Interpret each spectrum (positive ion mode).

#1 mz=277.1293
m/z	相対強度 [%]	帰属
66.0435	8
66.0450	50
97.0076	16
129.0186	6	C5H5O4+
133.0499	7	C5H9O4+
138.1586	4
157.0499	100	C7H9O4+
162.8896	4
167.1042	4
177.1819	4
181.9257	4
203.0909	4
217.1077	7	C10H17O5+
217.1995	4
Annotation?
Likely Triethyl citrate, CCOC(=O)CC(O)(CC(=O)OCC)C(=O)OCC (C12H20O7, [M+H]+). A better scan would help confirm this. Estimated probability 0.81. Retention time: 33.4 min. Collision energy 27.5.
Possible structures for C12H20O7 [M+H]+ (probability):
  0.81 Triethyl citrate, CCOC(=O)CC(O)(CC(=O)OCC)C(=O)OCC
  0.19 none of these

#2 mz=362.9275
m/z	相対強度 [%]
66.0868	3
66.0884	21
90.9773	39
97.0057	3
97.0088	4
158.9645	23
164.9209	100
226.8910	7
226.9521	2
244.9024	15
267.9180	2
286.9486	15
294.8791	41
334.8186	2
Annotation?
Likely inorganic or metal-containing ion. Estimated probability 0.80. The spectrum may be mixed. Retention time: 33.4 min. Collision energy 27.5.

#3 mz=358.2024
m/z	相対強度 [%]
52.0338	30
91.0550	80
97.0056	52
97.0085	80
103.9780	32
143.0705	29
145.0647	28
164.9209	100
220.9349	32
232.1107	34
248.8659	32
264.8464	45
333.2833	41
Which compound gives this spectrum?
Best ion formula, uncertain: C21H28NO4+. A better scan would help confirm this. Some main peaks are unassigned, so the spectrum may be mixed. Retention time: 33.4 min. Collision energy 27.5.

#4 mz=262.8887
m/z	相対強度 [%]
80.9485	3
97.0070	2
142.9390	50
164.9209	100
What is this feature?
Likely inorganic or metal-containing ion. Estimated probability 0.80. Retention time: 33.5 min. Collision energy 27.5.

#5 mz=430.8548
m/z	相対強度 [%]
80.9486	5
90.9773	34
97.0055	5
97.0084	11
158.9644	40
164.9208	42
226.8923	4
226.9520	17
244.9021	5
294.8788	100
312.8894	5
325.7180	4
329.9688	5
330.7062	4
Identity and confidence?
Likely inorganic or metal-containing ion. Estimated probability 0.80. Retention time: 33.5 min. Collision energy 27.5.

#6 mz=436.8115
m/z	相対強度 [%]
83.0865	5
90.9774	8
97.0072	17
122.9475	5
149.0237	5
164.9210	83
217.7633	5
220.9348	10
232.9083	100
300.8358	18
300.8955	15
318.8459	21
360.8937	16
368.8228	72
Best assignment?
Likely inorganic or metal-containing ion. Estimated probability 0.80. The spectrum may be mixed. Retention time: 33.4 min. Collision energy 27.5.

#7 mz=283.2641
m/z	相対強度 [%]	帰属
57.0708	18	C4H9+
67.0552	13	C5H7+
69.0707	17	C5H9+
81.0706	39	C6H9+
83.0863	28	C6H11+
89.0604	22
95.0861	43	C7H11+
97.0061	25
109.1018	30	C8H13+
133.0864	16
135.1174	26	C10H15+
149.1330	17	C11H17+
164.9211	14
283.2638	100	C18H35O2+ (precursor)
What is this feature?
C18H35O2+; most likely C18H34O2 as [M+H]+. No structure assigned. Estimated probability 0.78. Retention time: 33.5 min. Collision energy 27.5.

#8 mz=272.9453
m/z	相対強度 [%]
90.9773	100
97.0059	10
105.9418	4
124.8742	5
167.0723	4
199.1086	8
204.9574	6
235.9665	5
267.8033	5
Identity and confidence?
Likely inorganic or metal-containing ion. A better scan would help confirm this. Estimated probability 0.78. The spectrum may be mixed. Retention time: 33.5 min. Collision energy 27.5.

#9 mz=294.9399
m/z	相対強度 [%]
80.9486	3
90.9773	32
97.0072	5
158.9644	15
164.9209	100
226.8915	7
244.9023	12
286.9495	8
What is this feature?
Likely inorganic or metal-containing ion. A better scan would help confirm this. Estimated probability 0.78. The spectrum may be mixed. Retention time: 33.4 min. Collision energy 27.5.

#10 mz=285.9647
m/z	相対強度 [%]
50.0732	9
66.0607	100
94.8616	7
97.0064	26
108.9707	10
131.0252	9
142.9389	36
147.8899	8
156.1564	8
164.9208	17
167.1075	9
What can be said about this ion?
Likely inorganic or metal-containing ion. A better scan would help confirm this. Estimated probability 0.78. The spectrum may be mixed. Retention time: 33.4 min. Collision energy 27.5.

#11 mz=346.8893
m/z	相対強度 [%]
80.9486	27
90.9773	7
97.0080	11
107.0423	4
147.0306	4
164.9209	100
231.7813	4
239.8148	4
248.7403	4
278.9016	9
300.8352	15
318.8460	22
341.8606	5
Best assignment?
Likely inorganic or metal-containing ion. Estimated probability 0.80. The spectrum may be mixed. Retention time: 33.5 min. Collision energy 27.5.

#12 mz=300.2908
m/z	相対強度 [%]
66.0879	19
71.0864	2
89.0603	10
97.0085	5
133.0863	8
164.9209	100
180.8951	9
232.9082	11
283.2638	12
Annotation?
Best ion formula, uncertain: C18H38NO2+. Some main peaks are unassigned, so the spectrum may be mixed. The spectrum may be mixed. Retention time: 33.5 min. Collision energy 27.5.

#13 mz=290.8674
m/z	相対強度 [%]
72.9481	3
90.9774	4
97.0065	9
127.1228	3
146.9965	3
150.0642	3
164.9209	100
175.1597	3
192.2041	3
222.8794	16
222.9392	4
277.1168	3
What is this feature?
Likely inorganic or metal-containing ion. Estimated probability 0.80. Retention time: 33.5 min. Collision energy 27.5.

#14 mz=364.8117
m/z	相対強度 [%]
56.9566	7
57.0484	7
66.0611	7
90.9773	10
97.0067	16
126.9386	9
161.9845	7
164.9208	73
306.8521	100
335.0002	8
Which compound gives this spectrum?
Likely inorganic or metal-containing ion. Estimated probability 0.80. Retention time: 33.4 min. Collision energy 27.5.

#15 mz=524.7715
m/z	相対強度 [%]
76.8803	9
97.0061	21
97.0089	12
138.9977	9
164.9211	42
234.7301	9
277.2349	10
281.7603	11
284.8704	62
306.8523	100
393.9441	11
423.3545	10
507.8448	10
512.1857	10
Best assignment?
Likely inorganic or metal-containing ion. Estimated probability 0.80. Retention time: 33.4 min. Collision energy 27.5.

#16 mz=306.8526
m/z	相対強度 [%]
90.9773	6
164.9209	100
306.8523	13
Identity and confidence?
Likely inorganic or metal-containing ion. Estimated probability 0.80. Retention time: 33.5 min. Collision energy 27.5.

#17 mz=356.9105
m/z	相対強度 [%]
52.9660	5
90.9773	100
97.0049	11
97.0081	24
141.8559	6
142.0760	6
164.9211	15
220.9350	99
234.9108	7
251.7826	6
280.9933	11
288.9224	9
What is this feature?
Likely inorganic or metal-containing ion. A better scan would help confirm this. Estimated probability 0.78. Retention time: 33.4 min. Collision energy 27.5.

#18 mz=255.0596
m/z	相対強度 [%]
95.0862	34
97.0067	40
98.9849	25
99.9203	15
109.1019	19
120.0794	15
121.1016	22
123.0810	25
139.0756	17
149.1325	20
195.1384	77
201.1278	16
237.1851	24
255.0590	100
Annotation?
No confident match or formula. Retention time: 33.4 min. Collision energy 27.5.

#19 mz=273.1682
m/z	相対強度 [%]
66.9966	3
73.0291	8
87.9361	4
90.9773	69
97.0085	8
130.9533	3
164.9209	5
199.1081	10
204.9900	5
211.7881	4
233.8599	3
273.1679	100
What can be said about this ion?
Likely inorganic or metal-containing ion. A better scan would help confirm this. Estimated probability 0.78. The spectrum may be mixed. Retention time: 33.5 min. Collision energy 27.5.

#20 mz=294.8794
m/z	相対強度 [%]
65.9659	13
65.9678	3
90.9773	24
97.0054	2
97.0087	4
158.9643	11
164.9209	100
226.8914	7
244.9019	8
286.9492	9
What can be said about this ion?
Likely inorganic or metal-containing ion. Estimated probability 0.80. Retention time: 33.5 min. Collision energy 27.5.

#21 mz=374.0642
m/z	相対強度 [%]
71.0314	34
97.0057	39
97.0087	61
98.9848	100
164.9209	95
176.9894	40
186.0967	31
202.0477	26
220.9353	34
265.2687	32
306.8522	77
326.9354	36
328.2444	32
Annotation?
Likely inorganic or metal-containing ion. A better scan would help confirm this. Estimated probability 0.78. Retention time: 33.5 min. Collision energy 27.5.

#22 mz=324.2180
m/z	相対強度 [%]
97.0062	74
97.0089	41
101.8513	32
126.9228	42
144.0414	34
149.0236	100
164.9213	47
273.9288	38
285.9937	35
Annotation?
Composition C18H30NO4+; not identified further. A better scan would help confirm this. Some main peaks are unassigned, so the spectrum may be mixed. Retention time: 33.4 min. Collision energy 27.5.

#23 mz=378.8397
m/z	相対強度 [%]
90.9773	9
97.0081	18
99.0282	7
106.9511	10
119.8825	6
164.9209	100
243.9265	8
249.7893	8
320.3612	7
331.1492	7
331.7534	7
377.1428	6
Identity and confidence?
Likely inorganic or metal-containing ion. A better scan would help confirm this. Estimated probability 0.78. Retention time: 33.5 min. Collision energy 27.5.

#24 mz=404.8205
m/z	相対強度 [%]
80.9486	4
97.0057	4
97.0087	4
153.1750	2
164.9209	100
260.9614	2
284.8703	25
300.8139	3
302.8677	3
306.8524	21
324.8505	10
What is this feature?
Likely inorganic or metal-containing ion. Estimated probability 0.80. Retention time: 33.4 min. Collision energy 27.5.

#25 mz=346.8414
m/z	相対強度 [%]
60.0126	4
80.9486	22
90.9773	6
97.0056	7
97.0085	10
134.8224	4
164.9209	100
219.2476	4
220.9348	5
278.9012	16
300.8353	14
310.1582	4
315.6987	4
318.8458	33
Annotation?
Likely inorganic or metal-containing ion. Estimated probability 0.80. The spectrum may be mixed. Retention time: 33.4 min. Collision energy 27.5.

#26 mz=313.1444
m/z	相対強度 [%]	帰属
59.0501	4
65.9014	12
65.9034	22
85.9445	3
91.0549	100	C7H7+
97.0082	11
149.0237	35	C8H5O3+
164.9208	24
168.0192	3
179.1551	3
191.0706	5	C11H11O3+
209.0812	6	C11H13O4+
212.1089	2
Annotation?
Likely Benzyl butyl phthalate, CCCCOC(=O)c1ccccc1C(=O)OCc1ccccc1 or a close isomer (C19H20O4, [M+H]+). Likely class: Benzene and substituted derivatives. A better scan would help confirm this. Estimated probability 0.77. Retention time: 33.4 min. Collision energy 27.5.
Possible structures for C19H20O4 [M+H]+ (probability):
  0.77 Benzyl butyl phthalate, CCCCOC(=O)c1ccccc1C(=O)OCc1ccccc1
  0.23 none of these

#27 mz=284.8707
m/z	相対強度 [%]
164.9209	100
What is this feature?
Likely inorganic or metal-containing ion. Estimated probability 0.80. Retention time: 33.5 min. Collision energy 27.5.

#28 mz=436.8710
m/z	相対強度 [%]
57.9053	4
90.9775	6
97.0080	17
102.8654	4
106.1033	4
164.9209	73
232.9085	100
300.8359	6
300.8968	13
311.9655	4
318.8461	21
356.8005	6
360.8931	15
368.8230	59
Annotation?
Likely inorganic or metal-containing ion. Estimated probability 0.80. The spectrum may be mixed. Retention time: 33.4 min. Collision energy 27.5.

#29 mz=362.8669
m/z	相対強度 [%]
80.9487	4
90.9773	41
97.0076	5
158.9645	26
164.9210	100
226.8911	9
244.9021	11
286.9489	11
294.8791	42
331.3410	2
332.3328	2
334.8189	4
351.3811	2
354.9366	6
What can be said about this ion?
Likely inorganic or metal-containing ion. Estimated probability 0.80. Retention time: 33.4 min. Collision energy 27.5.

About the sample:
Organism: Homo sapiens
MS platform: Thermo Q Exactive Orbitrap
Material: Adipocyte spheroids
Time: day 19
Method: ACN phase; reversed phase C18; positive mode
Treatment: adipogenic differentiation cocktail
Extract: ACN phase
Strain: TERT-hWA
Title: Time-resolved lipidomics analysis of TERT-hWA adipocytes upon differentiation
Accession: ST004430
